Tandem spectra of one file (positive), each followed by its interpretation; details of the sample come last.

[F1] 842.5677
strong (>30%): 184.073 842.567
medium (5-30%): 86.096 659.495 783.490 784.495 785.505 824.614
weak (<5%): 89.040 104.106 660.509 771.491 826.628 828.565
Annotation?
Best ion formula, uncertain: C47H82NNaO8P+. Likely class: Glycerophospholipids. (p = 0.74). RT = 14.4 min.
Fragment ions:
  842.567 C47H82NNaO8P+ (precursor)
  785.505 C44H75NaO8P+
  783.490 C44H73NaO8P+
  771.491 C43H73NaO8P+
  86.096 C5H12N+

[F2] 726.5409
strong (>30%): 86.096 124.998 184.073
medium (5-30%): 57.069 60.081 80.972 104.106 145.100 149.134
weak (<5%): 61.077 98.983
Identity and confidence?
Best ion formula, uncertain: C41H77NO7P+. A better scan would help confirm this. (p = 0.70). RT = 14.5 min.
Fragment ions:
  86.096 C5H12N+
  60.081 C3H10N+
  57.069 C4H9+

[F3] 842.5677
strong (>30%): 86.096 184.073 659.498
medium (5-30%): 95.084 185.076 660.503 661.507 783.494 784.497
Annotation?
Best ion formula, uncertain: C47H82NNaO8P+. Likely class: Glycerophospholipids. (p = 0.78). RT = 14.5 min.
Fragment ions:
  783.494 C44H73NaO8P+
  86.096 C5H12N+

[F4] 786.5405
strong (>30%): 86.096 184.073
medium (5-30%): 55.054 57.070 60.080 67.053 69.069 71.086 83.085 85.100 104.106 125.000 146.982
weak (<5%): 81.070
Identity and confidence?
Small ions: 104.106 C5H14NO+, 86.096 C5H12N+, 85.100 C6H13+, 83.085 C6H11+, 71.086 C5H11+, 69.069 C5H9+, 67.053 C5H7+, 60.080 C3H10N+, 57.070 C4H9+, 55.054 C4H7+. RT = 14.5 min

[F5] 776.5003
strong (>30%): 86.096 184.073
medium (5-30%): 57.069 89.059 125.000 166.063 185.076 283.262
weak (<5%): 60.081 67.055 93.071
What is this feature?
Probably PC O-34:5, C42H76NO7P, as [M+K]+. This ion alone may not settle the call. (p = 0.75). RT = 14.3 min.
Fragment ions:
  283.262 C18H35O2+
  93.071 C7H9+
  86.096 C5H12N+
  67.055 C5H7+
  60.081 C3H10N+
  57.069 C4H9+

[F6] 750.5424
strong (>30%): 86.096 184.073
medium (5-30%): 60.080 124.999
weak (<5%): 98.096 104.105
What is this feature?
Best ion formula, uncertain: C43H77NO7P+. RT = 14.3 min.
Fragment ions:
  124.999 C2H6O4P+
  98.096 C6H12N+
  86.096 C5H12N+
  60.080 C3H10N+

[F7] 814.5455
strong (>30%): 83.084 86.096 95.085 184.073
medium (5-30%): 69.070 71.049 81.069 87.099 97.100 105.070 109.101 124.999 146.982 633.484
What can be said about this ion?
Small ions: 109.101 C8H13+, 105.070 C8H9+, 95.085 C7H11+, 86.096 C5H12N+, 81.069 C6H9+, 71.049 C4H7O+, 69.070 C5H9+. RT = 14.3 min

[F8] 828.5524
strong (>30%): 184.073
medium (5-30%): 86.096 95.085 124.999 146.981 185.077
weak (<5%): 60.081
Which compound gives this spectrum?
Probably PC 40:9, C48H78NO8P, as [M+H]+. (p = 0.84). RT = 14.5 min.
Fragment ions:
  124.999 C2H6O4P+
  95.085 C7H11+
  86.096 C5H12N+
  60.081 C3H10N+

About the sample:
Sample origin: Tunicata
MS platform: 6545 Q-TOF LC/MS
Preparation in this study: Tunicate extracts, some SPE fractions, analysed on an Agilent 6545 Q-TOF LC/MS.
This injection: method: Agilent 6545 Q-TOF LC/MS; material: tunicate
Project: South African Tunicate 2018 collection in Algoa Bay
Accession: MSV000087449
